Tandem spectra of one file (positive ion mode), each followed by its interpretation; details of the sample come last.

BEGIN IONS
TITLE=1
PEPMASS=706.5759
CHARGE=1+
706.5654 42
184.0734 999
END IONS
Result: Likely the lipid PC O-31:0 (C39H80NO7P, [M+H]+).
Annotated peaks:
- 184.0734: C5H15NO4P+

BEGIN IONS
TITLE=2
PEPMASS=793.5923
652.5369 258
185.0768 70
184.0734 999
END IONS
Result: Likely the lipid PC O-38:6 (C46H82NO7P, [M+H]+). The selected precursor is its M+1 isotope peak.

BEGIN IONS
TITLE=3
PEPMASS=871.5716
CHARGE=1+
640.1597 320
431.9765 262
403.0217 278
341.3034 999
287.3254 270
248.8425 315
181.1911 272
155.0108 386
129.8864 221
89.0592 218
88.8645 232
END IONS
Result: Tentative composition C47H84O12P+. Another ion of the same compound would help confirm this.

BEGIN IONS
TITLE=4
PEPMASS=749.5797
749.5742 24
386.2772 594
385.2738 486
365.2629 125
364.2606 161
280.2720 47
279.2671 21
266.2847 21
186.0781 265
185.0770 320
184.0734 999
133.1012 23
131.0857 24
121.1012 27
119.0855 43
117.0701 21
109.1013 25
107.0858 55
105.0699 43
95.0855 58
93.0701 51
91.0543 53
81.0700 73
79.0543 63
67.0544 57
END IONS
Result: Low-mass fragments fit 107.0858 C8H11+, 95.0855 C7H11+, 93.0701 C7H9+, 91.0543 C7H7+, 81.0700 C6H9+, 79.0543 C6H7+, 67.0544 C5H7+.

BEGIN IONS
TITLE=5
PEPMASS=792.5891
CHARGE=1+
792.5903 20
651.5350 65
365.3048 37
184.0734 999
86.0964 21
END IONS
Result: C46H83NO7P+; most likely C46H82NO7P as [M+H]+. No structure assigned.
Annotated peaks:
- 792.5903: C46H83NO7P+ (precursor)
- 184.0734: C5H15NO4P+

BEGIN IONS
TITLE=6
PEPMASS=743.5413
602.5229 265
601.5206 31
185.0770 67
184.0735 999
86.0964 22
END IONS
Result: The ion is C41H77NO8P+. The selected precursor is its M+1 isotope peak.

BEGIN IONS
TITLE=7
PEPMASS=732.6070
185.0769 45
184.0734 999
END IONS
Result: The ion is C41H84N2O6P+. The selected precursor is its M+1 isotope peak.

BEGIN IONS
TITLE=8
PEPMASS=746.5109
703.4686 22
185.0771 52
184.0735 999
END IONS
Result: The ion is C41H74NNaO7P+. Class: Glycerophospholipids. Another ion of the same compound would help confirm this.

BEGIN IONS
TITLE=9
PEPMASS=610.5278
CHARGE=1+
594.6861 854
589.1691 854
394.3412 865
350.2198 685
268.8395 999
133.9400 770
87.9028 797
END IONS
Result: Tentative composition C41H69O3+. The selected precursor is its M+1 isotope peak.

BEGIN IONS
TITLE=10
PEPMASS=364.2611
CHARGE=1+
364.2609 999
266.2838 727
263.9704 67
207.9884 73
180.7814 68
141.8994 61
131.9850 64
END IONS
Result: Tentative composition C18H39NO4P+. May be an in-source fragment.
Annotated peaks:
- 364.2609: C18H39NO4P+ (precursor)
- 266.2838: C18H36N+ (loss of H3PO4)

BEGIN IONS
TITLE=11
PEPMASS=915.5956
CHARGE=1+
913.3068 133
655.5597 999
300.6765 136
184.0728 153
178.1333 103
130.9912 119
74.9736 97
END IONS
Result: C49H88O13P+; most likely C49H87O13P as [M+H]+. No structure assigned. Class: Glycerophospholipids.
Annotated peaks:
- 184.0728: C9H12O4+•

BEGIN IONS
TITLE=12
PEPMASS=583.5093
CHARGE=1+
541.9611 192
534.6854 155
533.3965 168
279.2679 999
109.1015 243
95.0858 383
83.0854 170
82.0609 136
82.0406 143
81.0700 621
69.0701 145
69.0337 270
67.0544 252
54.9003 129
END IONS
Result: Ranked ion formulas (unconfirmed): C39H67O3+ (score 0.77, explains 67%). If right, neutral C39H66O3, [M+H]+. Under C39H67O3+: fragments: 279.2679 C19H35O+, 109.1015 C8H13+, 95.0858 C7H11+, 83.0854 C6H11+, 81.0700 C6H9+, 69.0701 C5H9+, 69.0337 C4H5O+, 67.0544 C5H7+.

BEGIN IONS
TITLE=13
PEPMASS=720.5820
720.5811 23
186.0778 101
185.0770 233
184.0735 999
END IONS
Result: Likely the lipid PC O-32:1 (C40H80NO7P, [M+H]+). The selected precursor is its M+2 isotope peak.

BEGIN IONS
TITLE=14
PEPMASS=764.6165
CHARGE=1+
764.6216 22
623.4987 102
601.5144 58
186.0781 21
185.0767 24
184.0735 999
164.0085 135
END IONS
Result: Tentative composition C42H87NO8P+.
Annotated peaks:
- 764.6216: C42H87NO8P+ (precursor)
- 184.0735: C5H15NO4P+

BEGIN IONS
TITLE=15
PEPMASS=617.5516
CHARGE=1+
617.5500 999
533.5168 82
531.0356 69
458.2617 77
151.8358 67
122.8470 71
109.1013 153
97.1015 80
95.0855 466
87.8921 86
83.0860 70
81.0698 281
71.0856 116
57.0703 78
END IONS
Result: Tentative composition C40H73O4+.
Annotated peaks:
- 617.5500: C40H73O4+ (precursor)
- 109.1013: C8H13+
- 97.1015: C7H13+
- 95.0855: C7H11+
- 83.0860: C6H11+
- 81.0698: C6H9+
- 71.0856: C5H11+
- 57.0703: C4H9+

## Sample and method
Organism: Homo sapiens
MS platform: Thermo Q Exactive Orbitrap
Strain: LNCaP AI
Extract: butanol-methanol (1:1)
Method: positive polarity, reversed-phase C18
Material: LNCaP AI cells
This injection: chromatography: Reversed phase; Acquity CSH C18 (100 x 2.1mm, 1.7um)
Dataset: THEM6-mediated lipid remodelling sustains stress resistance in cancer
